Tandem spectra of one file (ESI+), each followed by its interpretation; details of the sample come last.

Spectrum(spectrum="S1", prec_mz=357.1330, peak_mz=[137.0592, 161.0589, 165.0549, 219.0800, 235.0740, 236.0831, 246.0668, 247.0747, 248.0804, 249.0900, 261.0904, 263.0686, 264.0775, 274.0624, 275.0695, 277.0857, 278.0927, 279.1005, 289.0862, 306.0881, 307.0963, 321.1116], height=[100, 24, 32, 47, 22, 19, 24, 59, 19, 20, 44, 28, 35, 23, 32, 35, 25, 41, 39, 22, 71, 19], label=["C8H9O2+", "C10H9O2+", "C9H9O3+", "C16H11O+", "", "C16H12O2+•", "C17H10O2+•", "C17H11O2+", "", "C17H13O2+", "C18H13O2+ loss of C2H8O4", "", "C17H12O3+•", "C18H10O3+•", "C18H11O3+ loss of C2H10O3", "C18H13O3+ loss of C2H8O3", "C18H14O3+•", "C18H15O3+ loss of C2H6O3", "C19H13O3+ loss of CH8O3", "C19H14O4+•", "C19H15O4+ loss of CH6O2", "C20H17O4+ loss of 2 H2O"])
Result: [M+H]+ of C20H20O6; a weak lead is Balanophonin, COc1cc(C2Oc3c(OC)cc(C=CC=O)cc3C2CO)ccc1O or something close to it. Confidence 0.51. Retention 284 s.
Chance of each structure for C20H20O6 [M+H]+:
- Balanophonin, COc1cc(C2Oc3c(OC)cc(C=CC=O)cc3C2CO)ccc1O, p=41%
- COc1cc2c(cc1O)-c1c(OC)cc(C=CC=O)cc1C(CO)C2O, p=4%
- not listed, p=55%

Spectrum(spectrum="S2", prec_mz=411.1135, peak_mz=[69.0343, 81.0328, 85.0285, 86.0335, 87.0072, 97.0291, 99.0449, 105.0180, 109.0283, 127.0384, 128.0433, 129.0178, 145.0492, 147.0296, 159.0287, 163.0601, 171.0299, 187.0591, 189.0396, 213.0381, 231.0497, 249.0538], height=[12, 5, 47, 3, 31, 29, 14, 36, 32, 100, 9, 6, 50, 8, 28, 4, 3, 4, 13, 6, 33, 3], label=["C4H5O+", "C5H5O+", "C4H5O2+", "", "C3H3O3+", "C5H5O2+", "C5H7O2+", "C3H5O4+", "C6H5O2+", "C6H7O3+", "", "C5H5O4+", "C6H9O4+", "", "C6H7O5+", "", "", "", "C7H9O6+", "", "C9H11O7+", ""])
Result: Best ion formula, uncertain: C15H23O13+. Confidence 0.80. Retention 290 s.
Chance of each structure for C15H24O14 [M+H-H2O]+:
- O=C(O)CC(=O)OCC1OC(OC2C(CO)OC(O)C(O)C2O)C(O)C(O)C1O (in silico), p=11%
- O=C(O)CC(=O)OCC1OC(OCC2OC(O)C(O)C(O)C2O)C(O)C(O)C1O (in silico), p=6%
- not listed, p=83%

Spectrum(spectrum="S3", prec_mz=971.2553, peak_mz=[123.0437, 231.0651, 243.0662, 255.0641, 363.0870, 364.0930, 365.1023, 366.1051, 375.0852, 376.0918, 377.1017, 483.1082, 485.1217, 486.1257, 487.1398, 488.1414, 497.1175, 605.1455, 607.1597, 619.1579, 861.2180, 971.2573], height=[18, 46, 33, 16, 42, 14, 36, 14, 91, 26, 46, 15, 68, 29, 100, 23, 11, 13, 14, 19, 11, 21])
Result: Small ions: 123.0437 C7H7O2+. Retention 297 s.

Spectrum(spectrum="S4", prec_mz=257.0807, peak_mz=[81.0341, 91.0535, 119.0488, 123.0438, 137.0230, 138.0264, 147.0433, 148.0475, 163.0381, 165.0701, 183.0821, 211.0733, 239.0712, 242.0550, 257.0791], height=[3, 3, 15, 3, 100, 7, 32, 2, 2, 4, 3, 5, 3, 2, 14], label=["", "", "C8H7O+", "", "C7H5O3+", "", "C9H7O2+", "", "", "", "", "", "", "", "precursor"])
Result: [M+H]+ of C15H12O4; probably isoliquiritigenin, O=C(C=Cc1ccc(O)cc1)c1ccc(O)cc1O or a near isomer. Confidence 0.87. Retention 312 s.
Chance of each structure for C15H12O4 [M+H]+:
- isoliquiritigenin, O=C(C=Cc1ccc(O)cc1)c1ccc(O)cc1O, p=42%
- Liquiritigenin, O=C1CC(c2ccc(O)cc2)Oc2cc(O)ccc21, p=12%
- not listed, p=46%

Spectrum(spectrum="S5", prec_mz=729.1985, peak_mz=[123.0441, 231.0652, 241.0487, 242.0573, 243.0658, 244.0732, 245.0782, 255.0641, 267.0660, 317.0809, 345.0753, 347.0895, 363.0873, 364.0918, 365.0982, 375.0860, 376.0946, 377.1018, 485.1211, 619.1603, 727.1860, 729.1974], height=[37, 99, 27, 23, 79, 19, 18, 27, 23, 19, 34, 19, 100, 29, 28, 47, 21, 68, 25, 27, 29, 26], label=["C7H7O2+", "C13H11O4+", "C14H9O4+", "C14H10O4+•", "C14H11O4+", "C14H12O4+•", "", "C15H11O4+", "", "C20H13O4+", "C21H13O5+", "", "", "", "", "C22H15O6+", "C22H16O6+•", "C22H17O6+", "C28H21O8+", "C36H27O10+", "", "precursor"])
Result: C42H33O12+; most likely C42H32O12 as [M+H]+. No structure assigned. Class: 2-arylbenzofuran flavonoids. Confidence 0.98. Retention 317 s.

Spectrum(spectrum="S6", prec_mz=297.0759, peak_mz=[107.0493, 145.0649, 146.0679, 153.0178, 154.0213, 155.0593, 165.0702, 171.0332, 231.0654, 269.0820, 297.0759], height=[7, 7, 2, 14, 3, 5, 2, 2, 5, 4, 100], label=["C7H7O+", "C10H9O+", "", "C7H5O4+", "", "", "C13H9+", "", "C13H11O4+ loss of C4H2O", "", "precursor"])
Result: C17H13O5+; most likely C17H12O5 as [M+H]+. No structure assigned. Confidence 0.79. Retention 320 s.
Chance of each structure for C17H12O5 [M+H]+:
- O=c1cc(C=Cc2ccc(O)cc2)oc2cc(O)cc(O)c12, p=49%
- not listed, p=51%

Spectrum(spectrum="S7", prec_mz=238.1437, peak_mz=[108.0797, 109.0642, 119.0848, 121.0884, 136.1124, 137.0963, 148.0756, 149.0832, 150.1275, 178.1225, 179.1264, 238.1445], height=[3, 10, 5, 3, 26, 6, 17, 4, 6, 100, 10, 10], label=["", "C7H9O+", "C9H11+", "", "C9H14N+", "C9H13O+", "C9H10NO+ loss of C4H10O2", "", "C10H16N+ loss of C3H4O3", "C11H16NO+ loss of C2H4O2", "", "precursor"])
Result: C13H20NO3+; most likely C13H19NO3 as [M+H]+. No structure assigned. Confidence 0.86. Retention 325 s.

Spectrum(spectrum="S8", prec_mz=238.1435, peak_mz=[108.0780, 109.0644, 119.0842, 121.0897, 135.1040, 136.1120, 137.0965, 148.0753, 149.0802, 150.1295, 178.1232, 179.1270, 238.1431], height=[3, 5, 5, 4, 3, 30, 4, 24, 3, 5, 100, 9, 10], label=["", "C7H9O+", "", "", "", "C9H14N+", "", "C9H10NO+ loss of C4H10O2", "", "", "C11H16NO+ loss of C2H4O2", "", "precursor"])
Result: C13H20NO3+; most likely C13H19NO3 as [M+H]+. No structure assigned. Confidence 0.85. Retention 326 s.

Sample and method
Source given for the study: food metagenome
Instrument: maXis
Material: Frederick (purple) passion fruit
Method: dilution 1x
Study: GFOP - subsets - Qemistree
Keywords: food, global foodomics
